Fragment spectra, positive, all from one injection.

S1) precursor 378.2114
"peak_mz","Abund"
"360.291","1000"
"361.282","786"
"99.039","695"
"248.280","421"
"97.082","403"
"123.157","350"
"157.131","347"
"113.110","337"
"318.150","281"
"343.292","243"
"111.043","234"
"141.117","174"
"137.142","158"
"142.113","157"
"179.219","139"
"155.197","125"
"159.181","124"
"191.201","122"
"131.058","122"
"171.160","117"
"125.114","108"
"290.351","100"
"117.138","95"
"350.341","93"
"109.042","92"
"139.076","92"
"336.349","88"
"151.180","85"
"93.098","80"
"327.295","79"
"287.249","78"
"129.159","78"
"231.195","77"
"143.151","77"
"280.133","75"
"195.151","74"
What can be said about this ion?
By mass alone: 171.160 C8H19N4+, 139.076 C8H11O2+, 117.138 C6H17N2+. Eluted at 13.9 min.

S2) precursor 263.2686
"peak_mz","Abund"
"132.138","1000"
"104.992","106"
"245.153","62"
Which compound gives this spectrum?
Best ion formula, uncertain: C14H35N2O2+. (p = 0.74). Eluted at 12.8 min.
Fragment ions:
  132.138 = C7H18NO+

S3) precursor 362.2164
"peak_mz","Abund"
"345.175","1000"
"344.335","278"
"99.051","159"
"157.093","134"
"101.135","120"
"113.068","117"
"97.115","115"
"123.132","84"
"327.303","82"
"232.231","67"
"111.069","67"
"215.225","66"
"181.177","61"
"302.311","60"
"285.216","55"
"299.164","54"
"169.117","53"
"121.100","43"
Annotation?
Composition C17H32NO7+; not identified further. This scan alone may not settle the call. Eluted at 13.4 min.

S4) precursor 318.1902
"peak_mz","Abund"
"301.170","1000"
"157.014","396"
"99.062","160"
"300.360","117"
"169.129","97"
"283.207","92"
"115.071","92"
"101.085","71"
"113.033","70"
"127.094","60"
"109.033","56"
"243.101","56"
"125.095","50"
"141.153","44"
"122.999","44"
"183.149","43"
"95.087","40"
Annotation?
Best ion formula, uncertain: C15H28NO6+. This scan alone may not settle the call. Some main peaks are unassigned, so the spectrum may be mixed. Eluted at 12.5 min.

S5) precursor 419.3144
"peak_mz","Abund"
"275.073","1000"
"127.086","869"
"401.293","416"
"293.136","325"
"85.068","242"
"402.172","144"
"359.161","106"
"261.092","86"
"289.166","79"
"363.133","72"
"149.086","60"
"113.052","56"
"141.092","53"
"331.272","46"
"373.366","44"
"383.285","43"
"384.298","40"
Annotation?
Composition C26H43O4+; not identified further. This scan alone may not settle the call. Some main peaks are unassigned, so the spectrum may be mixed. Eluted at 13.3 min.

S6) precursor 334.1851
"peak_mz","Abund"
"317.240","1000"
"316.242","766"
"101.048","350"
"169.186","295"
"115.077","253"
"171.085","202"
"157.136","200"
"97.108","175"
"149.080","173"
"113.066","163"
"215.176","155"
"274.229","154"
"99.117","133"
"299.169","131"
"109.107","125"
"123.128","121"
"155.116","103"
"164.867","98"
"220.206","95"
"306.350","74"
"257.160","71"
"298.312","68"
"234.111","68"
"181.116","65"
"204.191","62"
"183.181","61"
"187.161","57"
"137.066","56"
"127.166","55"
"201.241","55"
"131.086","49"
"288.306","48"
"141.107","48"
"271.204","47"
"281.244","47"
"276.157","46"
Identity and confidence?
By mass alone: 149.080 C6H13O4+, 99.117 C7H15+. Eluted at 13.1 min.

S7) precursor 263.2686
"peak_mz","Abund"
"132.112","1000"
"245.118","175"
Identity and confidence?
Best ion formula, uncertain: C14H35N2O2+. This scan alone may not settle the call. Some main peaks are unassigned, so the spectrum may be mixed. Eluted at 12.4 min.

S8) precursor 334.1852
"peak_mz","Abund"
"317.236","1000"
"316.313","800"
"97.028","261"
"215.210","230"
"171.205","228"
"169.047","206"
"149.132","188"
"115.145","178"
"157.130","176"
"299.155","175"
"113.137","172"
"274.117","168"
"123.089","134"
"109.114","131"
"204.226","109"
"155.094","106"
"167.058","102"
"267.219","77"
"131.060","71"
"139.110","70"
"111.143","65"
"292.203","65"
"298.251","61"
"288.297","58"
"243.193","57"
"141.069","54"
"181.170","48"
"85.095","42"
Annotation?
Best ion formula, uncertain: C15H28NO7+. This scan alone may not settle the call. Some main peaks are unassigned, so the spectrum may be mixed. Eluted at 13.9 min.

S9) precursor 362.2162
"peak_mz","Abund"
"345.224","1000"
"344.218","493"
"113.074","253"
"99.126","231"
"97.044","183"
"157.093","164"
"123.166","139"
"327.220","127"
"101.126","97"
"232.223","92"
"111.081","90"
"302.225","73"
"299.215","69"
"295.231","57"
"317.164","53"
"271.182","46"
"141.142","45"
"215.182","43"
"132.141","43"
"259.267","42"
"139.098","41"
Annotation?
Best ion formula, uncertain: C17H32NO7+. This scan alone may not settle the call. Eluted at 12.4 min.

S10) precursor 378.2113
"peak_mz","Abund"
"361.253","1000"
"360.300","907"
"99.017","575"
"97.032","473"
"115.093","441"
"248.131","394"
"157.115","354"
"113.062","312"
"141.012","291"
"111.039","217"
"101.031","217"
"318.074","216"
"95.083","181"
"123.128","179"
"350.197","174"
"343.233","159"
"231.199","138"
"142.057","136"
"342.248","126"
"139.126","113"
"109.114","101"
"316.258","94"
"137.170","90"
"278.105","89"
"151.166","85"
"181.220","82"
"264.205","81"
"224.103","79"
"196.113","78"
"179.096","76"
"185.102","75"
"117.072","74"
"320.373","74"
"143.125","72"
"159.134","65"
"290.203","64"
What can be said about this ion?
Best ion formula, uncertain: C17H32NO8+. This scan alone may not settle the call. Some main peaks are unassigned, so the spectrum may be mixed. Eluted at 13.4 min.

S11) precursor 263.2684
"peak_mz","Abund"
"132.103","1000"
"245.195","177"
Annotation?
Best ion formula, uncertain: C14H35N2O2+. This scan alone may not settle the call. (p = 0.73). Eluted at 13.6 min.
Fragment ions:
  132.103 = C6H14NO2+

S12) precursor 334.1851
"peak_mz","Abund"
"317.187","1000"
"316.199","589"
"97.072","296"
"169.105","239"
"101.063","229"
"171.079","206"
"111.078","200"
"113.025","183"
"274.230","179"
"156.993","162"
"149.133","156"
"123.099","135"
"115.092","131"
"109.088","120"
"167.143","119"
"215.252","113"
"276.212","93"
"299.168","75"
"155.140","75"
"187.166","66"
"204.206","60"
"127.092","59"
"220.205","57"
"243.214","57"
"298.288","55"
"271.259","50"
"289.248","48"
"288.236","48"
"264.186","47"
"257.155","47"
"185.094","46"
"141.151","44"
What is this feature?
Best ion formula, uncertain: C15H28NO7+. This scan alone may not settle the call. Eluted at 12.6 min.

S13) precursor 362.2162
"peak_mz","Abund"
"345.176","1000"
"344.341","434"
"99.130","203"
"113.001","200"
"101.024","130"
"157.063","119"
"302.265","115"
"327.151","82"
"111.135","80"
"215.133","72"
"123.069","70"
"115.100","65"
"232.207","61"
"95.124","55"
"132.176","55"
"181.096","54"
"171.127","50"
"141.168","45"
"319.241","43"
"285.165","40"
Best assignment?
Composition C17H32NO7+; not identified further. This scan alone may not settle the call. Eluted at 12.9 min.

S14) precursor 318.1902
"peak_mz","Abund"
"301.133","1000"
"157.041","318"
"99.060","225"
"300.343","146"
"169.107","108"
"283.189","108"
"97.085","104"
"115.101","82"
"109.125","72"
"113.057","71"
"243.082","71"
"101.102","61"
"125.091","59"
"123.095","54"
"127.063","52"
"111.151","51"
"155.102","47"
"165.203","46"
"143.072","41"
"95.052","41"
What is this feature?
Composition C15H28NO6+; not identified further. This scan alone may not settle the call. Some main peaks are unassigned, so the spectrum may be mixed. Eluted at 13.6 min.

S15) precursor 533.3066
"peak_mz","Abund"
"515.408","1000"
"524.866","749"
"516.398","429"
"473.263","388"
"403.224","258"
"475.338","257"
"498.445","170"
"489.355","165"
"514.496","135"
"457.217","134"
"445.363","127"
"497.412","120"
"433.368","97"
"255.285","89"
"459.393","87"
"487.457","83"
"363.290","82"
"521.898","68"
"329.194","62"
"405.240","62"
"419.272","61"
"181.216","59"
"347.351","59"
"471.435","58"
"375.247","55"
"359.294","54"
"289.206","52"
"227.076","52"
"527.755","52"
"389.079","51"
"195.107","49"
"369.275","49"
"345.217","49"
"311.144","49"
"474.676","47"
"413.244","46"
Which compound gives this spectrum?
Best ion formula, uncertain: C28H46NaO8+. This scan alone may not settle the call. Eluted at 13.1 min.

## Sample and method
Instrument: LTQ Velos ETD
Run type: blank
Method: LC-MS/MS lipidomics positive mode
Data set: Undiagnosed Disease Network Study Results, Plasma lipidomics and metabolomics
